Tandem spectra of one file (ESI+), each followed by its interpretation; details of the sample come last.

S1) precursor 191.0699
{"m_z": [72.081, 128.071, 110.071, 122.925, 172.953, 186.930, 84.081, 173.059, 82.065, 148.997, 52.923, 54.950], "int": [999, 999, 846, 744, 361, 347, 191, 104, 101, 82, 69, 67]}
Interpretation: Precursor loses H2O to 173.059. Fragments with one fitting formula: 128.071 C6H10NO2+, 110.071 C5H8N3+, 84.081 C5H10N+, 82.065 C5H8N+, 72.081 C4H10N+. Often a marker: 110.071 (histidine immonium), 84.081 (lysine or pipecolate immonium); isomers are possible. RT = 0.2 min

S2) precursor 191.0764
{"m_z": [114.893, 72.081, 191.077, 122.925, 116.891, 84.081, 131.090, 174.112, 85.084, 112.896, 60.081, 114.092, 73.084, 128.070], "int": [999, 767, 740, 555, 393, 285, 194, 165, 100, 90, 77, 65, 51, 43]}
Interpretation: Unknown. RT = 0.2 min

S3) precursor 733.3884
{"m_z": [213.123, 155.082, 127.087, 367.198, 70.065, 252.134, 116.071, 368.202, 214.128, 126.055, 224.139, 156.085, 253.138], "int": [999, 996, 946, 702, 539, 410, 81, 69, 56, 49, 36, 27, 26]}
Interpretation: C34H53N8O10+; most likely C17H26N4O5 as [2M+H]+. No structure assigned. This ion alone may not settle the call. RT = 0.4 min.
Fragment ions: 367.198 = C17H27N4O5+ | 252.134 = C12H18N3O3+ | 213.123 = C10H17N2O3+ | 155.082 = C7H11N2O2+ | 127.087 = C6H11N2O+ | 126.055 = C6H8NO2+ | 116.071 = C5H10NO2+ | 70.065 = C4H8N+

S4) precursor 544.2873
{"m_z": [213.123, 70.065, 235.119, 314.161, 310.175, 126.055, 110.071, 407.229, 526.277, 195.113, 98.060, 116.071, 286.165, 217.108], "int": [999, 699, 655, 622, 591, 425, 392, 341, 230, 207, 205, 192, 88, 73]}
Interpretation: Precursor loses H2O to 526.277. Fragments with one fitting formula: 126.055 C6H8NO2+, 116.071 C5H10NO2+, 110.071 C5H8N3+, 98.060 C5H8NO+, 70.065 C4H8N+. Often a marker: 110.071 (histidine immonium), 70.065 (proline immonium); isomers are possible. Formula candidates: C26H38N7O6+ 0.22. RT = 0.5 min

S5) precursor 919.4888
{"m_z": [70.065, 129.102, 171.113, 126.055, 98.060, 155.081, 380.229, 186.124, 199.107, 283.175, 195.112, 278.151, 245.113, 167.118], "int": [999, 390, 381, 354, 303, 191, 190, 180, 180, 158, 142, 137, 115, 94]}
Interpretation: Fragments with one fitting formula: 171.113 C8H15N2O2+, 167.118 C9H15N2O+, 155.081 C7H11N2O2+, 129.102 C6H13N2O+, 126.055 C6H8NO2+, 98.060 C5H8NO+, 70.065 C4H8N+. Often a marker: 70.065 (proline immonium); isomers are possible. RT = 0.6 min

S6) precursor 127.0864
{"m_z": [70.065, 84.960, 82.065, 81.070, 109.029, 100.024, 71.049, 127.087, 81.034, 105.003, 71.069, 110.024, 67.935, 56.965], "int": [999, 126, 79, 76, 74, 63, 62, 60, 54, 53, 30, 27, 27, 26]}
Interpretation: C6H11N2O+; most likely C6H10N2O as [M+H]+. No structure assigned. RT = 1.3 min.
Fragment ions: 127.087 = C6H11N2O+ precursor | 82.065 = C5H8N+ (loss of CH3NO) | 81.034 = C5H5O+ (loss of CH6N2) | 71.049 = C4H7O+ (loss of C2H4N2) | 70.065 = C4H8N+ (loss of C2H3NO)

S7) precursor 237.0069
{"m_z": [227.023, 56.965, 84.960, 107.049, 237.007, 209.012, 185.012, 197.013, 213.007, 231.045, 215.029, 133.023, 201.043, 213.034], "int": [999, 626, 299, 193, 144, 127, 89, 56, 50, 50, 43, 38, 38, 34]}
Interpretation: Reads as calcium adduct ion (CaC9H9O5+). RT = 1.5 min

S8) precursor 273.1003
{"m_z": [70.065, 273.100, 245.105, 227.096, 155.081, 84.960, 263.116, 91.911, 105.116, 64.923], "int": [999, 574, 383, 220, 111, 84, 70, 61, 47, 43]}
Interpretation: Precursor loses CO to 245.105, CH2O2 to 227.096. Fragments with one fitting formula: 155.081 C7H11N2O2+, 70.065 C4H8N+. Often a marker: 70.065 (proline immonium); isomers are possible. Formula candidates: C12H18ClN2O3+ 0.12. RT = 1.7 min

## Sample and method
Source: Homo sapiens
Mass spectrometer: Q Exactive
Preparation in this study: Saliva dried, resuspended in 80% methanol-20% water, diluted 5x, injected in 50% MeOH; C18 reverse-phase UHPLC, Thermo Q Exactive, positive ESI, data-dependent MS/MS.
Extract: 80% methanol
Time: 10:00 h
Material: saliva
Study: SEED - Saliva Dataset
Tags: saliva, human, SEED
